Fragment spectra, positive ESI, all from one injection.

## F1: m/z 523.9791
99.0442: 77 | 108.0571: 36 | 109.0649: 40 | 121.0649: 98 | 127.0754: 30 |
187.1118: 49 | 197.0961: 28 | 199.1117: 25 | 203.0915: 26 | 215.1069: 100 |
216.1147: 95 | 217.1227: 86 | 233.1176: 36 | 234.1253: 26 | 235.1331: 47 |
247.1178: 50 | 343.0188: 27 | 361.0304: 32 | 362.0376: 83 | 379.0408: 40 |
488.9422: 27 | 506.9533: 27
Mass differences fit NH3 to 506.9533, H2O + NH3 to 488.9422. Low-mass fragments fit 127.0754 C7H11O2+, 121.0649 C8H9O+, 109.0649 C7H9O+, 99.0442 C5H7O2+. Formula candidates: C16H19BrN3O8S2+, score 0.45. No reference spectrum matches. Eluted at 9.6 min.

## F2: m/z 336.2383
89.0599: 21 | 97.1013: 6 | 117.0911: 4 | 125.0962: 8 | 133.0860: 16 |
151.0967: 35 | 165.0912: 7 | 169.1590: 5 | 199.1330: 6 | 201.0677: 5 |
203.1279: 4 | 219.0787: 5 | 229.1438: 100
Ion C16H34NO6+, likely [M+NH4]+ of C16H30O6; structure open. Some main peaks are unassigned, so the spectrum may be mixed. Eluted at 9.6 min.

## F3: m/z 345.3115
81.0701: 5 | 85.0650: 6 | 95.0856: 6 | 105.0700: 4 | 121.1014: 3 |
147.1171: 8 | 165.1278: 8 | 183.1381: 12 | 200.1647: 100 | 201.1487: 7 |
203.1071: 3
Formula candidates: C19H41N2O3+, score 0.57. Under C19H41N2O3+: peaks explained: 201.1487 C11H21O3+, 200.1647 C11H22NO2+, 183.1381 C11H19O2+, 165.1278 C11H17O+, 147.1171 C11H15+, 105.0700 C8H9+, 95.0856 C7H11+, 85.0650 C5H9O+, 81.0701 C6H9+. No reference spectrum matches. Eluted at 9.6 min.

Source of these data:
Source given for the study: environmental samples
Acquired on: Q Exactive
Sample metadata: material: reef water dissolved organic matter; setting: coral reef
Study: Moorea2021 Diel PearlJam Recharge
Repository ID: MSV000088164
